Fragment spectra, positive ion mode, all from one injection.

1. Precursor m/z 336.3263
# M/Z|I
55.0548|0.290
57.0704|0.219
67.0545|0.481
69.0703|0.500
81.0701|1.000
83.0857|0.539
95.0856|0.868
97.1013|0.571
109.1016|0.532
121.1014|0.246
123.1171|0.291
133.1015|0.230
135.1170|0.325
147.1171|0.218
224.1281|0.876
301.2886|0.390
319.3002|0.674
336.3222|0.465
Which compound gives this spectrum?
Tentatively the lipid FA 22:2 amide (C22H41NO, [M+H]+). Retention time: 10.1 min.
Peak formulas, by exact mass: 55.0548: C4H7+ | 57.0704: C4H9+ | 67.0545: C5H7+ | 69.0703: C5H9+ | 81.0701: C6H9+ | 83.0857: C6H11+ | 95.0856: C7H11+ | 97.1013: C7H13+ | 109.1016: C8H13+ | 121.1014: C9H13+ | 123.1171: C9H15+ | 133.1015: C10H13+ | 135.1170: C10H15+ | 147.1171: C11H15+ (loss of C11H27NO) | 301.2886: C22H37+ (loss of H2O + NH3) | 319.3002: C22H39O+ (loss of NH3)

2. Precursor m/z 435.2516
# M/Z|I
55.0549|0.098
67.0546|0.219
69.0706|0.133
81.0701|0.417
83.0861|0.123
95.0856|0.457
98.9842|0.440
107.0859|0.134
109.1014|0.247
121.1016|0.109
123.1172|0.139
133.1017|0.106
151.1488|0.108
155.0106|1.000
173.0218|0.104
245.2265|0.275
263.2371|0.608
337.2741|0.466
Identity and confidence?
Tentatively the lipid LPA 18:2 (C21H39O7P, [M+H]+). Retention time: 10.6 min.
Peak formulas, by exact mass: 55.0549: C4H7+ | 67.0546: C5H7+ | 69.0706: C5H9+ | 81.0701: C6H9+ | 83.0861: C6H11+ | 95.0856: C7H11+ | 98.9842: H4O4P+ | 107.0859: C8H11+ | 109.1014: C8H13+ | 121.1016: C9H13+ | 123.1172: C9H15+ | 133.1017: C10H13+ | 151.1488: C11H19+ | 155.0106: C3H8O5P+ | 173.0218: C3H10O6P+ | 245.2265: C18H29+ (loss of C3H11O7P) | 263.2371: C18H31O+ (loss of C3H9O6P) | 337.2741: C21H37O3+ (loss of H3PO4)

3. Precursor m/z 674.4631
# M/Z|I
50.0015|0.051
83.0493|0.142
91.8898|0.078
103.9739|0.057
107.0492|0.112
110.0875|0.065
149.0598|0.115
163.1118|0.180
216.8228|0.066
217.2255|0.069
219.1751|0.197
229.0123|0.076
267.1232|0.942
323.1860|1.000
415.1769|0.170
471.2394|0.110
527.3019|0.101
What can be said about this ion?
[M+NH4]+ of C39H60O8, probably CC(C)(C)c1cc(CCC(=O)OCC(CO)(CO)COC(=O)CCc2cc(C(C)(C)C)c(O)c(C(C)(C)C)c2)cc(C(C)(C)C)c1O. Class: Benzene and substituted derivatives. Retention time: 10.2 min.
Candidates for C39H60O8 [M+NH4]+, with the chance of each: 0.75 CC(C)(C)c1cc(CCC(=O)OCC(CO)(CO)COC(=O)CCc2cc(C(C)(C)C)c(O)c(C(C)(C)C)c2)cc(C(C)(C)C)c1O | 0.25 not listed
Peak formulas, by exact mass: 83.0493: C5H7O+ | 107.0492: C7H7O+ hydroxybenzyl | 149.0598: C9H9O2+ | 163.1118: C11H15O+ | 219.1751: C15H23O+ (*Cc1cc(C(C)(C)C)c(O)c(C(C)(C)C)c1) | 267.1232: C14H19O5+ | 323.1860: C18H27O5+

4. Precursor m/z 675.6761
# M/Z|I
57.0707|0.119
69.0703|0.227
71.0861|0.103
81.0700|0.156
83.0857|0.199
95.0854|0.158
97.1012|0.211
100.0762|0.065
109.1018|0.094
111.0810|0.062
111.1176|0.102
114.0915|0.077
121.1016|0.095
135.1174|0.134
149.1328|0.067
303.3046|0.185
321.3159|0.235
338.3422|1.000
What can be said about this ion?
Ion formula probably C44H87N2O2+. Retention time: 10.8 min.
Peak formulas, by exact mass: 57.0707: C4H9+ | 69.0703: C5H9+ | 71.0861: C5H11+ | 81.0700: C6H9+ | 83.0857: C6H11+ | 95.0854: C7H11+ | 97.1012: C7H13+ | 100.0762: C5H10NO+ | 109.1018: C8H13+ | 111.0810: C7H11O+ | 111.1176: C8H15+ | 114.0915: C6H12NO+ | 121.1016: C9H13+ | 135.1174: C10H15+ | 149.1328: C11H17+ | 303.3046: C22H39+ | 321.3159: C22H41O+ | 338.3422: C22H44NO+

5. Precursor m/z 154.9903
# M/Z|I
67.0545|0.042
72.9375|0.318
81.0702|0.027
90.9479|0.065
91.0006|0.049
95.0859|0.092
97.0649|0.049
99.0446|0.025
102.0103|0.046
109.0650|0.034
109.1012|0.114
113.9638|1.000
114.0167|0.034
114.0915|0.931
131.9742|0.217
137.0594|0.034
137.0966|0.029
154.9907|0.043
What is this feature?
Likely iron adduct ion: FeC4H7N2O+. Retention time: 9.9 min.

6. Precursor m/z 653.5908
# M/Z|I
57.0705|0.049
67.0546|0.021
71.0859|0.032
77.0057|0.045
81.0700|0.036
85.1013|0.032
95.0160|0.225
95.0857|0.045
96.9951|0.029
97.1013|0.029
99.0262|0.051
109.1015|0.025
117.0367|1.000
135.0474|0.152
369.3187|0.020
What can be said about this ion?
Formula candidates: C41H81O3S+ (97% of fragment height). Retention time: 10.4 min.

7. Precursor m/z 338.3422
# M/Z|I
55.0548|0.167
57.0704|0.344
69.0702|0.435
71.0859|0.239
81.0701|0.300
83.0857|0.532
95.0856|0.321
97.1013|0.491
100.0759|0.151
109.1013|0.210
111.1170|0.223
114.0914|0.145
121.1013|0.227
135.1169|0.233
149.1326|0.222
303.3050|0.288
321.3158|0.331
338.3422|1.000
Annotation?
Ion C22H44NO+, likely [M+H]+ of C22H43NO; structure open. Class: Fatty Acyls. Retention time: 10.9 min.
Peak formulas, by exact mass: 55.0548: C4H7+ | 57.0704: C4H9+ | 69.0702: C5H9+ | 71.0859: C5H11+ | 81.0701: C6H9+ | 83.0857: C6H11+ | 95.0856: C7H11+ | 97.1013: C7H13+ | 100.0759: C5H10NO+ | 109.1013: C8H13+ | 111.1170: C8H15+ | 114.0914: C6H12NO+ | 121.1013: C9H13+ | 135.1169: C10H15+ | 149.1326: C11H17+ (loss of C11H27NO) | 303.3050: C22H39+ (loss of H2O + NH3) | 321.3158: C22H41O+ (loss of NH3) | 338.3422: precursor

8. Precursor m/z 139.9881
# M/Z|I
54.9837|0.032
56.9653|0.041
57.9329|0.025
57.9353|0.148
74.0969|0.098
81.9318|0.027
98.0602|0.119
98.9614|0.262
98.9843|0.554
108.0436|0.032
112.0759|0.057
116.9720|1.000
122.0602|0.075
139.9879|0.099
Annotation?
Likely inorganic or metal-containing ion. Retention time: 9.9 min.

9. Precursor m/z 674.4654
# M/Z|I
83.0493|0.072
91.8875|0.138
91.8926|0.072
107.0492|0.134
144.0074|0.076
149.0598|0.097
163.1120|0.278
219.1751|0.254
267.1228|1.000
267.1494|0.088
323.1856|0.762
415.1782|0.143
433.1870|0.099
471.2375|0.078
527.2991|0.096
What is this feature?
[M+NH4]+ of C39H60O8, probably CC(C)(C)c1cc(CCC(=O)OCC(CO)(CO)COC(=O)CCc2cc(C(C)(C)C)c(O)c(C(C)(C)C)c2)cc(C(C)(C)C)c1O. Class: Benzene and substituted derivatives. Retention time: 10.2 min.
Candidates for C39H60O8 [M+NH4]+, with the chance of each: 0.75 CC(C)(C)c1cc(CCC(=O)OCC(CO)(CO)COC(=O)CCc2cc(C(C)(C)C)c(O)c(C(C)(C)C)c2)cc(C(C)(C)C)c1O | 0.25 not listed
Peak formulas, by exact mass: 83.0493: C5H7O+ | 107.0492: C7H7O+ hydroxybenzyl | 149.0598: C9H9O2+ | 163.1120: C11H15O+ | 219.1751: C15H23O+ (*Cc1cc(C(C)(C)C)c(O)c(C(C)(C)C)c1) | 267.1228: C14H19O5+ | 323.1856: C18H27O5+ | 433.1870: C23H29O8+

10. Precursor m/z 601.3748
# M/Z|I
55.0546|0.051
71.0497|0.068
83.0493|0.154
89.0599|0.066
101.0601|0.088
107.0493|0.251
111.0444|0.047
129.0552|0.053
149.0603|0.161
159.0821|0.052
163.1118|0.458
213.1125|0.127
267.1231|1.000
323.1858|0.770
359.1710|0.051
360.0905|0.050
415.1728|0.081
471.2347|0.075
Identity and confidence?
Ion formula probably C35H53O8+. Retention time: 10.2 min.
Candidates for C35H52O8 [M+H]+, with the chance of each: 0.16 CC(C)(C)c1cc(CCC(=O)OCC(CO)(CO)COC(=O)CCc2cc(C(C)(C)C)c(O)c(C(C)(C)C)c2)ccc1O (in silico) | 0.84 not listed
Peak formulas, by exact mass: 55.0546: C4H7+ | 71.0497: C4H7O+ | 83.0493: C5H7O+ | 101.0601: C5H9O2+ | 107.0493: C7H7O+ | 111.0444: C6H7O2+ | 129.0552: C6H9O3+ | 149.0603: C9H9O2+ | 163.1118: C11H15O+ | 213.1125: C11H17O4+ | 267.1231: C14H19O5+ | 323.1858: C18H27O5+ | 359.1710: C17H27O8+

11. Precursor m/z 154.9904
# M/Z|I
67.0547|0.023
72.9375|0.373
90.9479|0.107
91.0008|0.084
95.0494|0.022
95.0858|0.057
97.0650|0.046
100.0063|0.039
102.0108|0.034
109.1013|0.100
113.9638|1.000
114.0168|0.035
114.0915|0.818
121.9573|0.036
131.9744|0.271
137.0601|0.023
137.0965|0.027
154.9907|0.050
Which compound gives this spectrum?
Likely iron adduct ion: FeC4H7N2O+. Retention time: 9.8 min.

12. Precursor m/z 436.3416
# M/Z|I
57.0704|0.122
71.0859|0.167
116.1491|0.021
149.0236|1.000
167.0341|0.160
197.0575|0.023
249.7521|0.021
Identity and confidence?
Ion C26H46NO4+, likely [M+NH4]+ of C26H42O4; structure open. Class: Benzene and substituted derivatives. Retention time: 10.7 min.
Candidates for C26H42O4 [M+NH4]+, with the chance of each: 0.11 Dinonyl phthalate, CCCCCCCCCOC(=O)c1ccccc1C(=O)OCCCCCCCCC | 0.05 Octyl decyl phthalate, CCCCCCCCCCOC(=O)c1ccccc1C(=O)OCCCCCCCC | 0.04 1-O-heptyl 2-O-undecyl benzene-1,2-dicarboxylate, CCCCCCCCCCCOC(=O)c1ccccc1C(=O)OCCCCCCC | 0.03 bis(2-ethylheptyl) benzene-1,2-dicarboxylate, CCCCCC(CC)COC(=O)c1ccccc1C(=O)OCC(CC)CCCCC | 0.77 not listed
Peak formulas, by exact mass: 57.0704: C4H9+ | 71.0859: C5H11+ | 149.0236: C8H5O3+ | 167.0341: C8H7O4+

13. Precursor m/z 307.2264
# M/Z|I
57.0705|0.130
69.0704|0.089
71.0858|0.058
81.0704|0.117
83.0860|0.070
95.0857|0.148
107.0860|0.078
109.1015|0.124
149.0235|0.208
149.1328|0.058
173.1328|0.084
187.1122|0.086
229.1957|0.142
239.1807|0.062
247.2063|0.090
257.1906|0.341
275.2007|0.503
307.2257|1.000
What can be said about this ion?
Ion formula probably C19H31O3+. Retention time: 9.9 min.
Peak formulas, by exact mass: 57.0705: C4H9+ | 69.0704: C5H9+ | 71.0858: C5H11+ | 81.0704: C6H9+ | 83.0860: C6H11+ | 95.0857: C7H11+ | 107.0860: C8H11+ | 109.1015: C8H13+ (loss of C11H18O3) | 149.1328: C11H17+ (loss of C8H14O3) | 173.1328: C13H17+ (loss of C6H14O3) | 229.1957: C17H25+ (loss of C2H6O3) | 247.2063: C17H27O+ (loss of C2H4O2) | 257.1906: C18H25O+ (loss of CH6O2) | 275.2007: C18H27O2+ (loss of CH4O) | 307.2257: precursor

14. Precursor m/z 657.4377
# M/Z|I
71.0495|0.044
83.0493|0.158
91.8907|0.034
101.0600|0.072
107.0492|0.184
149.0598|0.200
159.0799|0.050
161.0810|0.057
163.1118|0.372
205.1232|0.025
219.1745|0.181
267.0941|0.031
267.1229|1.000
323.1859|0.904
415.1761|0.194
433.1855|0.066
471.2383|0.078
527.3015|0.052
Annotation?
[M+H]+ of C39H60O8, probably CC(C)(C)c1cc(CCC(=O)OCC(CO)(CO)COC(=O)CCc2cc(C(C)(C)C)c(O)c(C(C)(C)C)c2)cc(C(C)(C)C)c1O. Class: Benzene and substituted derivatives. Retention time: 10.2 min.
Candidates for C39H60O8 [M+H]+, with the chance of each: 0.71 CC(C)(C)c1cc(CCC(=O)OCC(CO)(CO)COC(=O)CCc2cc(C(C)(C)C)c(O)c(C(C)(C)C)c2)cc(C(C)(C)C)c1O | 0.29 not listed
Peak formulas, by exact mass: 71.0495: C4H7O+ | 83.0493: C5H7O+ | 101.0600: C5H9O2+ | 107.0492: C7H7O+ hydroxybenzyl | 149.0598: C9H9O2+ | 159.0799: C11H11O+ | 161.0810: C7H13O4+ | 163.1118: C11H15O+ | 219.1745: C15H23O+ (*Cc1cc(C(C)(C)C)c(O)c(C(C)(C)C)c1) | 267.1229: C14H19O5+ | 323.1859: C18H27O5+ | 415.1761: C23H27O7+ | 433.1855: C23H29O8+ | 471.2383: C27H35O7+ (loss of C12H26O) | 527.3015: C31H43O7+ (loss of C8H18O)

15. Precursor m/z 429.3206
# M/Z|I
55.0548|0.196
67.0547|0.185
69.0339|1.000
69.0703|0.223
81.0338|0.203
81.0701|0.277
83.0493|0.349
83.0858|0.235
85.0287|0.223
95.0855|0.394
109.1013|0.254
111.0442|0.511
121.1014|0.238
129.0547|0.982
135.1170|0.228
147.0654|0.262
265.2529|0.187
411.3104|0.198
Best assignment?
[M+H]+ of C24H44O6; a weak lead is Sorbitan monooleate, CCCCCCCCC=CCCCCCCCC(=O)OCC(O)C1OCC(O)C1O or something close to it. Class: Fatty Acyls. Retention time: 9.8 min.
Candidates for C24H44O6 [M+H]+, with the chance of each: 0.65 Sorbitan monooleate, CCCCCCCCC=CCCCCCCCC(=O)OCC(O)C1OCC(O)C1O | 0.05 CCCCCCCCC=CCCCCCCCC(=O)OC(CO)C1OCC(O)C1O | 0.30 not listed
Peak formulas, by exact mass: 55.0548: C4H7+ | 67.0547: C5H7+ | 69.0339: C4H5O+ | 69.0703: C5H9+ | 81.0338: C5H5O+ | 81.0701: C6H9+ | 83.0493: C5H7O+ | 83.0858: C6H11+ | 85.0287: C4H5O2+ | 95.0855: C7H11+ | 109.1013: C8H13+ | 111.0442: C6H7O2+ | 121.1014: C9H13+ | 129.0547: C6H9O3+ | 135.1170: C10H15+ | 147.0654: C6H11O4+ | 265.2529: C18H33O+ (loss of C6H12O5) | 411.3104: C24H43O5+ (loss of H2O)

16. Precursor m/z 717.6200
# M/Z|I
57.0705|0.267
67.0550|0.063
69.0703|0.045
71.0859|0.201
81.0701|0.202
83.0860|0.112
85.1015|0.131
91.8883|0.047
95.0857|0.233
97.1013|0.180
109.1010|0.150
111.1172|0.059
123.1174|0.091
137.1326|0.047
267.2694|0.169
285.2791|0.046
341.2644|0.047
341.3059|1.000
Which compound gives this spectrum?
Formula candidates: C49H81O3+ (85% of fragment height). If right, neutral C49H80O3, [M+H]+. Assuming C49H81O3+: fragments: 341.3059 C21H41O3+, 285.2791 C18H37O2+, 267.2694 C18H35O+, 137.1326 C10H17+, 123.1174 C9H15+, 111.1172 C8H15+, 109.1010 C8H13+, 97.1013 C7H13+, 95.0857 C7H11+, 85.1015 C6H13+, 83.0860 C6H11+, 81.0701 C6H9+, 71.0859 C5H11+, 69.0703 C5H9+, 67.0550 C5H7+, 57.0705 C4H9+. Retention time: 10.4 min.

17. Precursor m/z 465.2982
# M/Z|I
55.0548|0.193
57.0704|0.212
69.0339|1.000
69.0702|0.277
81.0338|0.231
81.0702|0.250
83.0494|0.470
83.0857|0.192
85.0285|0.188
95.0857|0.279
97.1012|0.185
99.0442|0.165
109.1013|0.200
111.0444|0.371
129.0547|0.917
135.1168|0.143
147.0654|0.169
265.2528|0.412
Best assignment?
Formula candidates: C23H46O7P+ (100% of fragment height); C28H42NaO4+ (100% of fragment height). If right, neutral C23H45O7P, [M+H]+. Assuming C23H46O7P+: assigned ions: 265.2528 C18H33O+, 147.0654 C6H11O4+, 135.1168 C10H15+, 129.0547 C6H9O3+, 111.0444 C6H7O2+, 109.1013 C8H13+, 99.0442 C5H7O2+, 97.1012 C7H13+, 95.0857 C7H11+, 85.0285 C4H5O2+, 83.0857 C6H11+, 83.0494 C5H7O+, 81.0702 C6H9+, 81.0338 C5H5O+, 69.0702 C5H9+, 69.0339 C4H5O+, 57.0704 C4H9+, 55.0548 C4H7+. Retention time: 9.9 min.

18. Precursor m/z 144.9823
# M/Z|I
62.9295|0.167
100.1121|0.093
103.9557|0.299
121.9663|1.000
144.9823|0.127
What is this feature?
Likely inorganic or metal-containing ion. Retention time: 10.9 min.

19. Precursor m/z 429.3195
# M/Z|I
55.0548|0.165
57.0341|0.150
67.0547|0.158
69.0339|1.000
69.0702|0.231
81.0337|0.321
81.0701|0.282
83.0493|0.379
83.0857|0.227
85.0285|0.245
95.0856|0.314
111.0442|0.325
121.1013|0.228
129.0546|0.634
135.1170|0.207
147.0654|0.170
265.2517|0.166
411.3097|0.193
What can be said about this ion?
[M+H]+ of C24H44O6; a weak lead is Sorbitan monooleate, CCCCCCCCC=CCCCCCCCC(=O)OCC(O)C1OCC(O)C1O or something close to it. Class: Fatty Acyls. Retention time: 10.0 min.
Candidates for C24H44O6 [M+H]+, with the chance of each: 0.65 Sorbitan monooleate, CCCCCCCCC=CCCCCCCCC(=O)OCC(O)C1OCC(O)C1O | 0.05 CCCCCCCCC=CCCCCCCCC(=O)OC(CO)C1OCC(O)C1O | 0.30 not listed
Peak formulas, by exact mass: 55.0548: C4H7+ | 57.0341: C3H5O+ | 67.0547: C5H7+ | 69.0339: C4H5O+ | 69.0702: C5H9+ | 81.0337: C5H5O+ | 81.0701: C6H9+ | 83.0493: C5H7O+ | 83.0857: C6H11+ | 85.0285: C4H5O2+ | 95.0856: C7H11+ | 111.0442: C6H7O2+ | 121.1013: C9H13+ | 129.0546: C6H9O3+ | 135.1170: C10H15+ | 147.0654: C6H11O4+ | 411.3097: C24H43O5+ (loss of H2O)

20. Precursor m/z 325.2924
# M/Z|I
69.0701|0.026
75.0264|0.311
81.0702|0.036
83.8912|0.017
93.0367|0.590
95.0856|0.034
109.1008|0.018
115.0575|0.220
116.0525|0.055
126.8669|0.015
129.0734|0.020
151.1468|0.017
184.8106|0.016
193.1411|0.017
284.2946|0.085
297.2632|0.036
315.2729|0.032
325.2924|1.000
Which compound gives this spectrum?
Low-mass fragments fit 95.0856 C7H11+, 81.0702 C6H9+. Retention time: 10.6 min.

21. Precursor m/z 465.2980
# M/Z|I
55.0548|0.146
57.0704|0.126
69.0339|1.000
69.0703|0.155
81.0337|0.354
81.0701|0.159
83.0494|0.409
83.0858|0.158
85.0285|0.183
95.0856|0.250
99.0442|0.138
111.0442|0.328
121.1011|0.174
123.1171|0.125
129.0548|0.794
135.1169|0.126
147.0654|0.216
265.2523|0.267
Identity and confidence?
Formula candidates: C23H46O7P+ (100% of fragment height); C25H41N2O6+ (100% of fragment height); C28H42NaO4+ (100% of fragment height). If right, neutral C23H45O7P, [M+H]+. Assuming C23H46O7P+: fragment formulas: 265.2523 C18H33O+, 147.0654 C6H11O4+, 135.1169 C10H15+, 129.0548 C6H9O3+, 123.1171 C9H15+, 121.1011 C9H13+, 111.0442 C6H7O2+, 99.0442 C5H7O2+, 95.0856 C7H11+, 85.0285 C4H5O2+, 83.0858 C6H11+, 83.0494 C5H7O+, 81.0701 C6H9+, 81.0337 C5H5O+, 69.0703 C5H9+, 69.0339 C4H5O+, 57.0704 C4H9+, 55.0548 C4H7+. Retention time: 10.1 min.

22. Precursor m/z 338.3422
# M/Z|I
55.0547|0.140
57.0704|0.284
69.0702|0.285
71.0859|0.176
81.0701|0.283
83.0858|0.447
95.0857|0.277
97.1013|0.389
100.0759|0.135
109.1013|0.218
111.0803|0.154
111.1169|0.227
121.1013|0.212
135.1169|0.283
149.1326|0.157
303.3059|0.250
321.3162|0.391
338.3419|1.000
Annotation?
Ion C22H44NO+, likely [M+H]+ of C22H43NO; structure open. Class: Fatty Acyls. Retention time: 11.0 min.
Peak formulas, by exact mass: 55.0547: C4H7+ | 57.0704: C4H9+ | 69.0702: C5H9+ | 71.0859: C5H11+ | 81.0701: C6H9+ | 83.0858: C6H11+ | 95.0857: C7H11+ | 97.1013: C7H13+ | 100.0759: C5H10NO+ | 109.1013: C8H13+ | 111.0803: C7H11O+ | 111.1169: C8H15+ | 121.1013: C9H13+ | 135.1169: C10H15+ | 149.1326: C11H17+ (loss of C11H27NO) | 303.3059: C22H39+ (loss of H2O + NH3) | 321.3162: C22H41O+ (loss of NH3) | 338.3419: precursor

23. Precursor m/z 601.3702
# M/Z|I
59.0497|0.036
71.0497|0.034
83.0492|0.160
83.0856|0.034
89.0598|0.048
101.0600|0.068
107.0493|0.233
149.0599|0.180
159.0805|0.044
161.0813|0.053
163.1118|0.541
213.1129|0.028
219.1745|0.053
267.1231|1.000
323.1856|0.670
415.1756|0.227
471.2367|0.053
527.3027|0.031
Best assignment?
Low-mass fragments fit 163.1118 C11H15O+, 161.0813 C7H13O4+, 107.0493 C7H7O+, 101.0600 C5H9O2+, 83.0492 C5H7O+. Retention time: 10.2 min.

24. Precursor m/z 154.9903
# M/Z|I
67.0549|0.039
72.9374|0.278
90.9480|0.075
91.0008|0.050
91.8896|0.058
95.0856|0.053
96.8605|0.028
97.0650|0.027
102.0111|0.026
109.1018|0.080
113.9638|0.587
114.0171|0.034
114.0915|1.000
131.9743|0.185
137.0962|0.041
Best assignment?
Likely iron adduct ion: FeC4H7N2O+. Retention time: 10.1 min.

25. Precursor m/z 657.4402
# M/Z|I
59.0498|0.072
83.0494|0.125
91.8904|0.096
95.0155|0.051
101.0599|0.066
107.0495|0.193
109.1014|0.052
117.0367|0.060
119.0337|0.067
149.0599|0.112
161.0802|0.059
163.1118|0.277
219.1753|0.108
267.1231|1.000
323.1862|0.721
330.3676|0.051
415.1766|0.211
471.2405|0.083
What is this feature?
[M+H]+ of C39H60O8; best candidate, uncertain: CC(C)(C)c1cc(CCC(=O)OCC(CO)(CO)COC(=O)CCc2cc(C(C)(C)C)c(O)c(C(C)(C)C)c2)cc(C(C)(C)C)c1O. Class: Benzene and substituted derivatives. Retention time: 10.3 min.
Candidates for C39H60O8 [M+H]+, with the chance of each: 0.69 CC(C)(C)c1cc(CCC(=O)OCC(CO)(CO)COC(=O)CCc2cc(C(C)(C)C)c(O)c(C(C)(C)C)c2)cc(C(C)(C)C)c1O | 0.31 not listed
Peak formulas, by exact mass: 59.0498: C3H7O+ | 83.0494: C5H7O+ | 101.0599: C5H9O2+ | 107.0495: C7H7O+ | 109.1014: C8H13+ | 119.0337: C4H7O4+ | 149.0599: C9H9O2+ | 161.0802: C7H13O4+ | 163.1118: C11H15O+ | 219.1753: C15H23O+ | 267.1231: C14H19O5+ | 323.1862: C18H27O5+ | 415.1766: C23H27O7+

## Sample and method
Species: Mus musculus
Mass spectrometer: Q Exactive
Preparation in this study: Microflow LC on a Q Exactive.
Study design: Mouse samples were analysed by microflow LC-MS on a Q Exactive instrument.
Method: microflow LC, Q Exactive
Dataset: 07192021 samples QE data
Keywords: mouse
Repository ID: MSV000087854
